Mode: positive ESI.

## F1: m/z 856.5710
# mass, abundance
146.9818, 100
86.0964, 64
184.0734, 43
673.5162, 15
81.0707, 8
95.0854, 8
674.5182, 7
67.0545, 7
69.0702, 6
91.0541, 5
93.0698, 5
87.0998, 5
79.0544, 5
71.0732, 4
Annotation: Best ion formula, uncertain: C48H82NNaO8P+. What was isolated is the M+2 isotope of that ion. (p = 0.50). Elutes at 7.7 min.

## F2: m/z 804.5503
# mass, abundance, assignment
146.9818, 100, C2H5NaO4P+
184.0733, 71, 
86.0964, 68, C5H12N+
621.4843, 22, 
95.0854, 10, C7H11+
622.4879, 10, 
81.0699, 8, C6H9+
57.0703, 8, C4H9+
67.0545, 6, C5H7+
71.0857, 6, C5H11+
313.2727, 5, C19H37O3+
745.4783, 5, C41H71NaO8P+ (loss of C3H9N)
71.0731, 5, 
91.0541, 5, C7H7+
119.0854, 4, C9H11+
124.9998, 4, 
109.1011, 4, C8H13+
Annotation: C44H80NNaO8P+; most likely C44H80NO8P as [M+Na]+. No structure assigned. (p = 0.76). Elutes at 7.7 min.

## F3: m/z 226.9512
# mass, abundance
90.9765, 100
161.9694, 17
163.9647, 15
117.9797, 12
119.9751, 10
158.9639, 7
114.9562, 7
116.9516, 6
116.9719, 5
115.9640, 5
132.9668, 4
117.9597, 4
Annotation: Likely inorganic or metal-containing ion. (p = 0.80). Elutes at 7.5 min.

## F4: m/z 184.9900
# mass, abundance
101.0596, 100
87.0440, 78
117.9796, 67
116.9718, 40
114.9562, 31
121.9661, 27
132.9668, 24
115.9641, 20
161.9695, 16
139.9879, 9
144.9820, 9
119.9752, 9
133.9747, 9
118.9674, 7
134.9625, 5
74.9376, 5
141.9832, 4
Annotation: Likely inorganic or metal-containing ion. (p = 0.80). Elutes at 7.5 min.

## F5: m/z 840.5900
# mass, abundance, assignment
184.0734, 100, 
86.0964, 29, C5H12N+
146.9818, 28, C2H5NaO4P+
185.0793, 8, 
69.0706, 7, C5H9+
95.0862, 5, C7H11+
97.1021, 5, C7H13+
Annotation: Best ion formula, uncertain: C48H84NNaO7P+. A better scan would help confirm this. (p = 0.68). Elutes at 7.5 min.

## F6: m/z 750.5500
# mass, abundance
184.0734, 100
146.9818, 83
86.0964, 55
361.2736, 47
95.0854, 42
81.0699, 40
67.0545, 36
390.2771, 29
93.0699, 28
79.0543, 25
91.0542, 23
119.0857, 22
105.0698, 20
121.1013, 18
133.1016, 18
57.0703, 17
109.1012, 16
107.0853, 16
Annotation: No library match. Formula: undetermined. Low-mass fragments fit 133.1016 C10H13+, 121.1013 C9H13+, 119.0857 C9H11+, 109.1012 C8H13+, 107.0853 C8H11+, 105.0698 C8H9+, 95.0854 C7H11+, 93.0699 C7H9+, 91.0542 C7H7+, 86.0964 C5H12N+, 81.0699 C6H9+, 79.0543 C6H7+, 67.0545 C5H7+, 57.0703 C4H9+. Often a marker: 91.0542 (benzyl or tropylium); isomers are possible. Elutes at 7.7 min.

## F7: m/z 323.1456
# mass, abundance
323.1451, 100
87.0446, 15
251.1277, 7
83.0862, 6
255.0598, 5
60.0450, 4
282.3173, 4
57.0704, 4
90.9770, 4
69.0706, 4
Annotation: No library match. Formula: undetermined. Low-mass fragments fit 87.0446 C4H7O2+, 83.0862 C6H11+, 69.0706 C5H9+, 60.0450 C2H6NO+, 57.0704 C4H9+. Elutes at 7.4 min.

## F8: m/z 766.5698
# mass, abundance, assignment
184.0733, 100, C5H15NO4P+
86.0964, 17, C5H12N+
146.9817, 11, 
185.0771, 6, 
124.9999, 5, C2H6O4P+
Annotation: Best ion formula, uncertain: C44H81NO7P+. Likely class: Glycerophospholipids. (p = 0.79). Elutes at 7.5 min.

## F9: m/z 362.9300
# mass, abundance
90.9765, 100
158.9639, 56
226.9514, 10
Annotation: Likely salt cluster ion: C2H9O10SNa6+. (p = 0.97). Elutes at 7.4 min.

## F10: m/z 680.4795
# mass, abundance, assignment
495.2661, 100, C30H40O4P+
439.2034, 55, C26H32O4P+
551.3289, 51, C34H48O4P+
607.3909, 49, C38H56O4P+ (loss of C4H11N)
496.2695, 38, 
383.1406, 35, C22H24O4P+
663.4532, 28, C42H64O4P+ (loss of NH3)
608.3938, 26, 
57.0703, 22, C4H9+ (piece *C(C)(C)C)
552.3320, 22, 
440.2068, 18, 
664.4557, 17, 
327.0771, 14, C18H16O4P+
384.1433, 9, 
609.4005, 4, 
Annotation: [M+NH4]+ of C42H63O4P, probably Tris(2,4-di-tert-butylphenyl)phosphate, CC(C)(C)c1ccc(OP(=O)(Oc2ccc(C(C)(C)C)cc2C(C)(C)C)Oc2ccc(C(C)(C)C)cc2C(C)(C)C)c(C(C)(C)C)c1. (p = 0.86). Elutes at 7.3 min.
Candidates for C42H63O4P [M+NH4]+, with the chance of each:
Tris(2,4-di-tert-butylphenyl)phosphate, CC(C)(C)c1ccc(OP(=O)(Oc2ccc(C(C)(C)C)cc2C(C)(C)C)Oc2ccc(C(C)(C)C)cc2C(C)(C)C)c(C(C)(C)C)c1, p=0.86
something else, p=0.14

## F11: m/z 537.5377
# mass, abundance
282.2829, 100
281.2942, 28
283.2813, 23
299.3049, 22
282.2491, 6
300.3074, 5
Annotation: Composition C34H69N2O2+; not identified further. A better scan would help confirm this. Much of the strong signal is not assigned to this ion. Elutes at 7.6 min.

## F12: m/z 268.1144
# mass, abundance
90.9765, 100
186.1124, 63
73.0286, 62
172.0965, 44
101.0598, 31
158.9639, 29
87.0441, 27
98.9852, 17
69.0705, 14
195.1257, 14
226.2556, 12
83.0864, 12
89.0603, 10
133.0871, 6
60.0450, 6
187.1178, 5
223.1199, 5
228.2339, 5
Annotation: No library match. Formula: undetermined. Low-mass fragments fit 89.0603 C4H9O2+, 87.0441 C4H7O2+, 83.0864 C6H11+, 73.0286 C3H5O2+, 69.0705 C5H9+, 60.0450 C2H6NO+. Elutes at 7.5 min.

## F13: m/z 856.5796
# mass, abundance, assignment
146.9817, 100, C2H5NaO4P+
86.0963, 67, C5H12N+
184.0734, 31, 
673.5298, 13, 
674.5294, 11, 
71.0736, 9, 
79.0548, 5, C6H7+
95.0860, 5, C7H11+
81.0705, 5, C6H9+
67.0548, 4, C5H7+
93.0707, 4, C7H9+
121.1021, 4, C9H13+
Annotation: Likely the lipid PC 40:6 (C48H84NO8P, [M+Na]+). (p = 0.90). Elutes at 7.5 min.

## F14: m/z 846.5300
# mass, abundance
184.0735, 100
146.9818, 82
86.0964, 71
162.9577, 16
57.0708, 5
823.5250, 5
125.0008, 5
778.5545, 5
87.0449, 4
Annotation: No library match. Formula: undetermined. Low-mass fragments fit 86.0964 C5H12N+, 57.0708 C4H9+. Elutes at 7.5 min.

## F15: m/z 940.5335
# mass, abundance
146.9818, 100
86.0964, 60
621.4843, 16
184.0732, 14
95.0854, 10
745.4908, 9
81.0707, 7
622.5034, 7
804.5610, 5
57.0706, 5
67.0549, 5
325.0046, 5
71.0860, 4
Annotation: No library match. Formula: undetermined. Low-mass fragments fit 95.0854 C7H11+, 86.0964 C5H12N+, 81.0707 C6H9+, 67.0549 C5H7+, 57.0706 C4H9+. Elutes at 7.7 min.

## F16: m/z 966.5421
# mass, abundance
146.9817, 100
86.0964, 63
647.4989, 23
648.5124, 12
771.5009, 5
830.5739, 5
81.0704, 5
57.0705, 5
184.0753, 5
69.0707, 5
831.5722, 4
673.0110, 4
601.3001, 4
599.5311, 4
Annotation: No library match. Formula: undetermined. Low-mass fragments fit 86.0964 C5H12N+, 81.0704 C6H9+, 57.0705 C4H9+. Elutes at 7.4 min.

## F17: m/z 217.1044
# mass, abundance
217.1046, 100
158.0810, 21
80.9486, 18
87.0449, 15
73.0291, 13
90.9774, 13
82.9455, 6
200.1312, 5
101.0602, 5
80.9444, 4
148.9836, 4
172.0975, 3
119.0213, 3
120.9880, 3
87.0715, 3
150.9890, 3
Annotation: Likely inorganic or metal-containing ion. A better scan would help confirm this. (p = 0.78). Elutes at 7.4 min.

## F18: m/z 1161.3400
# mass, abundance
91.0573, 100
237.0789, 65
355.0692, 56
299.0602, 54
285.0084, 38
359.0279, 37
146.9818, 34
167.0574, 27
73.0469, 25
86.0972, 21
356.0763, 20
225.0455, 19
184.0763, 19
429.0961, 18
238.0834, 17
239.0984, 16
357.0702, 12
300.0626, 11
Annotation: Likely siloxane background ion. (p = 0.95). Elutes at 7.6 min.

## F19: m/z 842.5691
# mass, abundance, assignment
146.9817, 100, C2H5NaO4P+
184.0732, 90, 
86.0963, 64, C5H12N+
185.0790, 14, 
659.5067, 11, C44H67O4+
95.0860, 7, C7H11+
81.0705, 6, C6H9+
83.0862, 5, C6H11+
79.0549, 5, C6H7+
57.0706, 5, C4H9+
71.0862, 4, C5H11+
69.0702, 4, C5H9+
87.1005, 4, 
Annotation: C47H82NNaO8P+; most likely C47H82NO8P as [M+Na]+. No structure assigned. Likely class: Glycerophospholipids. (p = 0.84). Elutes at 7.4 min.

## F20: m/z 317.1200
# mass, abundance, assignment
317.1195, 100, precursor
113.0596, 62, C6H9O2+
55.0186, 10, C3H3O+
297.3137, 3, 
Annotation: C12H22NaO8+; most likely C12H22O8 as [M+Na]+. No structure assigned. Another ion of the same compound would help confirm this. (p = 0.72). Elutes at 7.4 min.

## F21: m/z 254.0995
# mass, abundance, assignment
172.0966, 100, C8H14NO3+ (loss of C2H3NaO2)
87.0440, 58, C4H7O2+
254.0989, 13, precursor
173.1004, 10, 
194.0817, 5, C10H12NO3+ (loss of H5NaO2)
Annotation: Tentatively 2-[acetyl(2-acetyloxyethyl)amino]ethyl acetate, CC(=O)OCCN(CCOC(C)=O)C(C)=O (C10H17NO5, [M+Na]+). (p = 0.65). Elutes at 7.6 min.
Candidates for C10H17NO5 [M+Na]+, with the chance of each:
2-[acetyl(2-acetyloxyethyl)amino]ethyl acetate, CC(=O)OCCN(CCOC(C)=O)C(C)=O, p=0.65
something else, p=0.35

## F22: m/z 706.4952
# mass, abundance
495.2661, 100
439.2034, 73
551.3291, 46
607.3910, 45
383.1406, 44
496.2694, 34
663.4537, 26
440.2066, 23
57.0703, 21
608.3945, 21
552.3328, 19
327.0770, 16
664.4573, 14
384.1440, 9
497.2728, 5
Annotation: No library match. Ranked ion formulas (unconfirmed): C37H74NO7P2+ 0.15. Low-mass fragments fit 57.0703 C4H9+. Elutes at 7.3 min.

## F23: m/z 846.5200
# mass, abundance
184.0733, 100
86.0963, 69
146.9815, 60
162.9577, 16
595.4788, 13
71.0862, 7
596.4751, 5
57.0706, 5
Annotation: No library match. Formula: undetermined. Low-mass fragments fit 86.0963 C5H12N+, 71.0862 C5H11+. Elutes at 7.5 min.

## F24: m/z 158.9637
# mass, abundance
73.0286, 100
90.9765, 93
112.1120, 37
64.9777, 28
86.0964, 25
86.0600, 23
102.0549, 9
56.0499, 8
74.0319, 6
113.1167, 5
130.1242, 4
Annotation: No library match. Formula: undetermined. Elutes at 7.5 min.

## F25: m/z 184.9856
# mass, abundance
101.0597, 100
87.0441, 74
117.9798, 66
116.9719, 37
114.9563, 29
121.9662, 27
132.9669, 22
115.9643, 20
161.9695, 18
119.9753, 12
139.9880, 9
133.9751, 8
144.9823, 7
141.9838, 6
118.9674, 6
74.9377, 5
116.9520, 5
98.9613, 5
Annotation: Likely inorganic or metal-containing ion. (p = 0.80). Elutes at 7.3 min.

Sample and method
Source: Homo sapiens
Instrument: Q Exactive
Study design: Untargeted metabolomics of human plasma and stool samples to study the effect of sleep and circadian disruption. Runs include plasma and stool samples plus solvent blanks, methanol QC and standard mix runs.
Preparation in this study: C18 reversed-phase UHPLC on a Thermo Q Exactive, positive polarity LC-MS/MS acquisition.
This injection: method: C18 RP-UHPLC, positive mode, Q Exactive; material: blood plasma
Study: ONR HumanStudy
